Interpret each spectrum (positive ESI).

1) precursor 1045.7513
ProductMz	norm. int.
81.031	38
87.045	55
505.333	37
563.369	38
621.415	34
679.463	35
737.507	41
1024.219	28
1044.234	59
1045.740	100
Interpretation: Not annotated. RT 10.6 min.

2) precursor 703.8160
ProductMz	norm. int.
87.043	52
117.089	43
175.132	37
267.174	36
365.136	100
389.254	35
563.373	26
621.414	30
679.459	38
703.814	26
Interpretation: Small ions: 87.043 C4H7O2+. RT 10.5 min.

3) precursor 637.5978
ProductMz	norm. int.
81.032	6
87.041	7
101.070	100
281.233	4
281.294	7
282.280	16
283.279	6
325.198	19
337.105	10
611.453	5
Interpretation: Likely inorganic or metal-containing ion. A better scan would help confirm this. RT 10.5 min.

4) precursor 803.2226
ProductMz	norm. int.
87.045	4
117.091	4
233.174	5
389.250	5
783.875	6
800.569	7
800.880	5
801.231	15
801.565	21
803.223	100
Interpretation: Small ions: 117.091 C6H13O2+. RT 10.3 min.

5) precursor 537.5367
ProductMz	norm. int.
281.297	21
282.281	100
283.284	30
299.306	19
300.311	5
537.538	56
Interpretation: The ion is C34H69N2O2+. A better scan would help confirm this. RT 10.5 min.

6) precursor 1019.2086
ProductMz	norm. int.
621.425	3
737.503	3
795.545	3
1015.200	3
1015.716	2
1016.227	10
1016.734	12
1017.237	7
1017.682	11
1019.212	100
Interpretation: Unknown. RT 10.3 min.

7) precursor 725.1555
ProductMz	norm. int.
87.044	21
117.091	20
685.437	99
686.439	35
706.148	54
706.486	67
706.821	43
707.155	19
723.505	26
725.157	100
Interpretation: Small ions: 87.044 C4H7O2+. RT 10.7 min.

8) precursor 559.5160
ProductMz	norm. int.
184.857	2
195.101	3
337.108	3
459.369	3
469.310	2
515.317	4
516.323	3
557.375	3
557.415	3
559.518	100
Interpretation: The ion is C34H68N2NaO2+. Another ion of the same compound would help confirm this. RT 10.4 min.

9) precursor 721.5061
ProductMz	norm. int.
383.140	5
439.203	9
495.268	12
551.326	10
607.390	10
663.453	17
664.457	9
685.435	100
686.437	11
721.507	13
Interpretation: Tentative composition C44H70N2O4P+. Another ion of the same compound would help confirm this. Some main peaks are unassigned, so the spectrum may be mixed. RT 10.3 min.

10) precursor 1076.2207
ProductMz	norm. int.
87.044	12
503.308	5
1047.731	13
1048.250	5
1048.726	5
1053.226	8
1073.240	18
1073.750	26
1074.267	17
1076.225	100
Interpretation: Small ions: 87.044 C4H7O2+. RT 10.7 min.

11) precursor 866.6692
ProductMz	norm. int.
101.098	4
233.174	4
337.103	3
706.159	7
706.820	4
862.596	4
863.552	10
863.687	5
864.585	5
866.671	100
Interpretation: Tentative composition C48H93NNaO10+. Another ion of the same compound would help confirm this. RT 10.6 min.

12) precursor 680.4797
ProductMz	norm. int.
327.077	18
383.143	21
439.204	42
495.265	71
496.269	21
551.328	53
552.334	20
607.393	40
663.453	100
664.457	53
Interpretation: [M+NH4]+ of C42H63O4P, probably Tris(2,4-di-tert-butylphenyl)phosphate, CC(C)(C)c1ccc(OP(=O)(Oc2ccc(C(C)(C)C)cc2C(C)(C)C)Oc2ccc(C(C)(C)C)cc2C(C)(C)C)c(C(C)(C)C)c1. Likely class: Organic phosphoric acids and derivatives. RT 10.3 min.
Annotated peaks: 327.077: C18H16O4P+ | 439.204: C26H32O4P+ | 495.265: C30H40O4P+ | 551.328: C34H48O4P+ | 607.393: C38H56O4P+ | 663.453: C42H64O4P+ | 664.457: C42H65O4P+•
Possible structures for C42H63O4P [M+NH4]+ (probability): Tris(2,4-di-tert-butylphenyl)phosphate, CC(C)(C)c1ccc(OP(=O)(Oc2ccc(C(C)(C)C)cc2C(C)(C)C)Oc2ccc(C(C)(C)C)cc2C(C)(C)C)c(C(C)(C)C)c1, p=75% | other, p=25%

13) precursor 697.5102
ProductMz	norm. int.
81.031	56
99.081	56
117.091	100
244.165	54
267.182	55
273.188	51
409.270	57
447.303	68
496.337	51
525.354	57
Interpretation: Small ions: 117.091 C6H13O2+, 99.081 C6H11O+. RT 10.6 min.

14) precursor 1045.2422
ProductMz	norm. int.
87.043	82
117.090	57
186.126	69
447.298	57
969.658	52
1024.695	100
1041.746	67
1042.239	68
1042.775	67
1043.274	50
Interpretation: Small ions: 87.043 C4H7O2+. RT 10.5 min.

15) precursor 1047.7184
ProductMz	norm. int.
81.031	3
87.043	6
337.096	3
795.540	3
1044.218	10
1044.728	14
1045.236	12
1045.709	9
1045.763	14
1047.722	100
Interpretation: Small ions: 87.043 C4H7O2+. RT 10.5 min.

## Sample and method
Source: Homo sapiens
Instrument: maXis
Study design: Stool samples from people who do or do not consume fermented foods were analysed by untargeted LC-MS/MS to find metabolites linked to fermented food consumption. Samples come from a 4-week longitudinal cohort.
Run details: material: feces
Data set: Danone fermentation study
Keywords: fecal, fermentation, fermented foods
MassIVE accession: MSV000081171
